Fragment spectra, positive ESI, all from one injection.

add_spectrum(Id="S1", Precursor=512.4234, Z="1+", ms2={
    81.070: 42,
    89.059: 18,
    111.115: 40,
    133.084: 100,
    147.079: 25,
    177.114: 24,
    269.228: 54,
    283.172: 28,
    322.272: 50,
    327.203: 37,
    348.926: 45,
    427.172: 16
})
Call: Small ions: 89.059 C4H9O2+, 81.070 C6H9+. Formula: undetermined. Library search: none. Eluted at 330 s.

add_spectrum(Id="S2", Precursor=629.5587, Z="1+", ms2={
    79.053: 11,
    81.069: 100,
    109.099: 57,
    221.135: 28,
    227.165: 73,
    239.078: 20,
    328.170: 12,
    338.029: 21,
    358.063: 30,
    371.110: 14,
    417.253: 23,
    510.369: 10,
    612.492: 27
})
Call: Best ion formula, uncertain: C41H73O4+. This scan alone may not settle the call. Eluted at 361 s.

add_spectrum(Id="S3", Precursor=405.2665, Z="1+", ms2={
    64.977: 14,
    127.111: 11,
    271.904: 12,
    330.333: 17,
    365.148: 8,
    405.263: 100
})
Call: Best ion formula, uncertain: C24H37O5+. Eluted at 193 s.

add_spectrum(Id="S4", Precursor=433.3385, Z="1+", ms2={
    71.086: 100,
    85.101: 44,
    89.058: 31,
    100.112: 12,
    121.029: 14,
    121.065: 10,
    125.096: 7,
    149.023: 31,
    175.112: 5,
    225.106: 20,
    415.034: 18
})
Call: Small ions: 125.096 C8H13O+, 121.065 C8H9O+, 100.112 C6H14N+, 85.101 C6H13+, 71.086 C5H11+. Formula: undetermined. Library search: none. Eluted at 328 s.

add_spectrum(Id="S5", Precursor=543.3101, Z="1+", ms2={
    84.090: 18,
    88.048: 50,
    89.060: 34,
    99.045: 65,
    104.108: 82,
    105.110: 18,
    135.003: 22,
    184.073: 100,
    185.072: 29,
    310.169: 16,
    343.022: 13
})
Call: Small ions: 99.045 C5H7O2+, 89.060 C4H9O2+. Formula: undetermined. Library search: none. Eluted at 192 s.

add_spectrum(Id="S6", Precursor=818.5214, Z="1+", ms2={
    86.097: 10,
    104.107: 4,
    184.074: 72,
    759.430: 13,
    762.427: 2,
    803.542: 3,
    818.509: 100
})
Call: Small ions: 104.107 C5H14NO+, 86.097 C5H12N+. Formula: undetermined. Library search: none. Eluted at 362 s.

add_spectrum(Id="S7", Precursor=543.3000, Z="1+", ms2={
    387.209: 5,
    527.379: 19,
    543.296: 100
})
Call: Best ion formula, uncertain: C29H44NaO8+. This ion alone may not settle the call. Eluted at 507 s.

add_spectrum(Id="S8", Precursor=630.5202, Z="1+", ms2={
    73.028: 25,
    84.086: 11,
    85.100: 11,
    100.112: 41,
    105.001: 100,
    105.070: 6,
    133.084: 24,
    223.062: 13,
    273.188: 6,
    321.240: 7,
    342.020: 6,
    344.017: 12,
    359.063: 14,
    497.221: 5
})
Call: Small ions: 105.070 C8H9+, 100.112 C6H14N+, 73.028 C3H5O2+. Formula: undetermined. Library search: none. Eluted at 352 s.

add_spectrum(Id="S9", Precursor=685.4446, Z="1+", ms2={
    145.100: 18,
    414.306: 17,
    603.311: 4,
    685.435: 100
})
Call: Best ion formula, uncertain: C42H63NaO4P+. This ion alone may not settle the call. Eluted at 430 s.

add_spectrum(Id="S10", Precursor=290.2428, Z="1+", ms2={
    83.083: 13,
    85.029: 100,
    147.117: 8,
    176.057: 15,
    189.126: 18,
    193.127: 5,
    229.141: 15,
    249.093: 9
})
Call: Small ions: 85.029 C4H5O2+. Formula: undetermined. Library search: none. Eluted at 97 s.

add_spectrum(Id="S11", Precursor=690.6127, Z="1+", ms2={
    83.048: 38,
    95.086: (22, "C7H11+"),
    109.099: 15,
    123.116: (48, "C9H15+"),
    190.938: 33,
    317.248: (28, "C21H33O2+"),
    335.258: (65, "C21H35O3+"),
    340.295: 40,
    367.319: (83, "C23H43O3+"),
    395.351: (100, "C25H47O3+"),
    589.474: 32,
    632.531: 21,
    655.558: 43,
    674.585: (16, "C43H78O5+•")
})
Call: Ion C43H80NO5+, likely [M+NH4]+ of C43H76O5; structure open. This scan alone may not settle the call. Estimated probability 0.85. Eluted at 425 s.

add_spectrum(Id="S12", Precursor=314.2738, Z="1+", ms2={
    83.085: (27, "C6H11+"),
    90.055: (61, "C3H8NO2+"),
    132.102: (100, "C6H14NO2+"),
    186.079: 6,
    240.267: (6, "C16H34N+ (C2H2O3 lost)"),
    273.196: 35,
    273.264: 12,
    282.241: (12, "C17H32NO2+ (CH4O lost)"),
    296.330: 43
})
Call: Ion C18H36NO3+, likely [M+H]+ of C18H35NO3; structure open. This scan alone may not settle the call. Estimated probability 0.72. Eluted at 218 s.

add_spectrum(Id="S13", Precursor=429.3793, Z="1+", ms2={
    71.085: (12, "C5H11+"),
    85.099: 15,
    95.083: 17,
    123.116: (10, "C9H15+"),
    163.114: 17,
    165.090: (100, "C10H13O2+"),
    177.088: 41,
    201.128: (11, "C14H17O+"),
    205.121: (14, "C13H17O2+"),
    219.138: (10, "C14H19O2+"),
    233.157: 12,
    303.233: (11, "C20H31O2+"),
    371.163: 25,
    429.382: 13
})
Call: Ion C29H49O2+, likely [M+H]+ of C29H48O2; structure open. This scan alone may not settle the call. Estimated probability 0.76. Eluted at 402 s.
Possible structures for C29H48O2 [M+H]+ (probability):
- C=C(C)CCCC(C)CCCC(C)CCCC1(C)CCc2c(C)c(O)c(C)c(C)c2O1 0.25
- C=C(C)C(CCC(C)CCCC(C)C)CCC1(C)CCc2c(C)c(O)c(C)c(C)c2O1 0.04
- other 0.71

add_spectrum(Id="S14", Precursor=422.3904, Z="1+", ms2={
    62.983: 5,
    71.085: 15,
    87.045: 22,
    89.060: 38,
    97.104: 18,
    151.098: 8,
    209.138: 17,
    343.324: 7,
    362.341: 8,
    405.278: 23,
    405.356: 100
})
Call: Small ions: 89.060 C4H9O2+, 71.085 C5H11+. Formula: undetermined. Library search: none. Eluted at 262 s.

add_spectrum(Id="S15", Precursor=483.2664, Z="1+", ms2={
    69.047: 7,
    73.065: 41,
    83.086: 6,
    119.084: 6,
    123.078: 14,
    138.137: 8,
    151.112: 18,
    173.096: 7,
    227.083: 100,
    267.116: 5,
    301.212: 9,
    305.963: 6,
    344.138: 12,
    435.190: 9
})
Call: Small ions: 151.112 C10H15O+, 83.086 C6H11+. Formula: undetermined. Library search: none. Eluted at 162 s.

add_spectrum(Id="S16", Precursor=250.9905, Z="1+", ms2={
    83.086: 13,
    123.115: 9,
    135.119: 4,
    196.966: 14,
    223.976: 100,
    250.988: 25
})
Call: Reads as inorganic or metal-containing ion. Estimated probability 0.80. Eluted at 231 s.

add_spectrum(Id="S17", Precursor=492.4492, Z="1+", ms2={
    71.085: (7, "C5H11+"),
    77.037: 10,
    107.049: (100, "C7H7O+"),
    108.050: 11,
    149.059: (15, "C9H9O2+"),
    167.072: 18,
    177.112: 17,
    180.103: (9, "C10H14NO2+"),
    195.124: 4,
    402.986: 5,
    411.246: 6,
    419.353: (27, "C27H47O3+ (C4H11N lost)"),
    420.355: 5
})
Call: [M+NH4]+ of C31H54O3; a weak lead is octadecyl 3-(3-tert-butyl-4-hydroxyphenyl)propanoate, CCCCCCCCCCCCCCCCCCOC(=O)CCc1ccc(O)c(C(C)(C)C)c1 or something close to it. Likely class: Fatty Acyls. Estimated probability 0.64. Eluted at 386 s.
Possible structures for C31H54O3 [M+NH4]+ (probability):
- octadecyl 3-(3-tert-butyl-4-hydroxyphenyl)propanoate, CCCCCCCCCCCCCCCCCCOC(=O)CCc1ccc(O)c(C(C)(C)C)c1 0.64
- tetradecyl 3-(3,5-ditert-butyl-4-hydroxyphenyl)propanoate, CCCCCCCCCCCCCCOC(=O)CCc1cc(C(C)(C)C)c(O)c(C(C)(C)C)c1 0.04
- other 0.32

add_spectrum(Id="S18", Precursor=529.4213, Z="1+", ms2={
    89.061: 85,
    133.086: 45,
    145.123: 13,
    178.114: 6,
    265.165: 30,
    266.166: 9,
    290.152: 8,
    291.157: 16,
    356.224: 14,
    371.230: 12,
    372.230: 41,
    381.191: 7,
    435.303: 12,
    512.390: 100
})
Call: Mass differences fit NH3 to 512.390. Small ions: 145.123 C8H17O2+. Formula: undetermined. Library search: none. Eluted at 185 s.

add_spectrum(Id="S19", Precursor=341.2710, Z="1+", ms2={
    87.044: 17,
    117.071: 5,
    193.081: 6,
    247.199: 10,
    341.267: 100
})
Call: Best ion formula, uncertain: C20H37O4+. Eluted at 219 s.

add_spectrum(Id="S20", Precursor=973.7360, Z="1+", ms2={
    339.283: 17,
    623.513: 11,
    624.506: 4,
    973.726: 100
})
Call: The ion is C63H98NaO6+. This ion alone may not settle the call. Eluted at 457 s.

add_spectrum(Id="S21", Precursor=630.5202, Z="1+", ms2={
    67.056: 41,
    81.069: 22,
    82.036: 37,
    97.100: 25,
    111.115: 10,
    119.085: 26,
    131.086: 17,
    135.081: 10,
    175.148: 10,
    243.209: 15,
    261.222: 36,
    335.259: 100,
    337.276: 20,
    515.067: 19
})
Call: Small ions: 135.081 C9H11O+, 131.086 C10H11+, 119.085 C9H11+, 97.100 C7H13+. Formula: undetermined. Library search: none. Eluted at 374 s.

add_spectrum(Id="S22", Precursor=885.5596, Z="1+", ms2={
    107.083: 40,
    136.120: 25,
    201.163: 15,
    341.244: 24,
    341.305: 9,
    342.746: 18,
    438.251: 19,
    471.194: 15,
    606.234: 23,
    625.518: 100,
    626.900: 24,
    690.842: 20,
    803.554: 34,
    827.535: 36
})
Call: Best ion formula, uncertain: C47H82O13P+. This scan alone may not settle the call. Eluted at 348 s.

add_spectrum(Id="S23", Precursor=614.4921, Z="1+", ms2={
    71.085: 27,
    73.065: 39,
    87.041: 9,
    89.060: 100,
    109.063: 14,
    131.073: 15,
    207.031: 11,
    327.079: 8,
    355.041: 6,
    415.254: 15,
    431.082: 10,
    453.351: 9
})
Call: Small ions: 89.060 C4H9O2+, 73.065 C4H9O+, 71.085 C5H11+. Formula: undetermined. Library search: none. Eluted at 348 s.

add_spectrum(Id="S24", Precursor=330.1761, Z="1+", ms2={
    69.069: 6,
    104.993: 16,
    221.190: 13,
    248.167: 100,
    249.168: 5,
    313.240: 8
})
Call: Small ions: 69.069 C5H9+. Tentative formulas, best first: C16H28NO4S+ (73% of fragment height). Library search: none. Eluted at 209 s.

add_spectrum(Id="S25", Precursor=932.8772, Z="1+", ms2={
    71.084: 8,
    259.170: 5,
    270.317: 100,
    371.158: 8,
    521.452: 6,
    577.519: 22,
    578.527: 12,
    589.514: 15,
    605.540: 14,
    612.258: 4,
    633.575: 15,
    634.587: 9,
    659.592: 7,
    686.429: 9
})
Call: The ion is C59H114NO6+. This scan alone may not settle the call. Eluted at 496 s.

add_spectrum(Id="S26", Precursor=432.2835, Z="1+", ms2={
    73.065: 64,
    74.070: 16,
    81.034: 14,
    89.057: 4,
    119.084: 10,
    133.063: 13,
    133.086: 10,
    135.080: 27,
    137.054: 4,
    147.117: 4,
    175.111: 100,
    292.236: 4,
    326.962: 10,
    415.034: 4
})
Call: Small ions: 81.034 C5H5O+, 73.065 C4H9O+. Formula: undetermined. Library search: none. Eluted at 184 s.

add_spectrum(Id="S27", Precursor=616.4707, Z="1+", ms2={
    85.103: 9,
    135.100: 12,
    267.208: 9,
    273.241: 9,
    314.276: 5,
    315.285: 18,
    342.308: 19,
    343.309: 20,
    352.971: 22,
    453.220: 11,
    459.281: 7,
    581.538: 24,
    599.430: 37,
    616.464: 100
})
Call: Small ions: 135.100 C6H15O3+. Formula: undetermined. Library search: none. Eluted at 429 s.

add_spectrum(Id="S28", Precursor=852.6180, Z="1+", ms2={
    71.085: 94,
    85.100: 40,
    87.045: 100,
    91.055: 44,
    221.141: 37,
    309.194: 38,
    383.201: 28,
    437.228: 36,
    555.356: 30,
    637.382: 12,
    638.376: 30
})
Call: Small ions: 91.055 C7H7+, 87.045 C4H7O2+, 71.085 C5H11+. Formula: undetermined. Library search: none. Eluted at 210 s.

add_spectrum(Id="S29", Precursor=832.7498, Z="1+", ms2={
    81.071: (18, "C6H9+"),
    139.111: (23, "C9H15O+"),
    184.073: (19, "C9H12O4+•"),
    225.221: (23, "C15H29O+"),
    266.286: (31, "C18H36N+"),
    533.456: (16, "C34H61O4+"),
    535.468: (27, "C34H63O4+"),
    537.498: 43,
    559.474: (100, "C36H63O4+"),
    560.469: (20, "C35H62NO4+"),
    561.485: (25, "C36H65O4+"),
    573.491: (55, "C37H65O4+"),
    575.505: (17, "C37H67O4+"),
    576.501: (19, "C36H66NO4+")
})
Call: Best ion formula, uncertain: C52H98NO6+. Likely class: Glycerolipids. Estimated probability 0.77. Eluted at 465 s.

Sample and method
MS platform: 6560 Q-TOF LC/MS
Study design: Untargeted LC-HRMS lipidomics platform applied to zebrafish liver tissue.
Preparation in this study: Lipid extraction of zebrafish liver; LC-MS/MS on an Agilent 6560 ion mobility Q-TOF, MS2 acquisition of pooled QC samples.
Run type: pooled QC
Data set: Lipidomics of zebrafish liver tissues
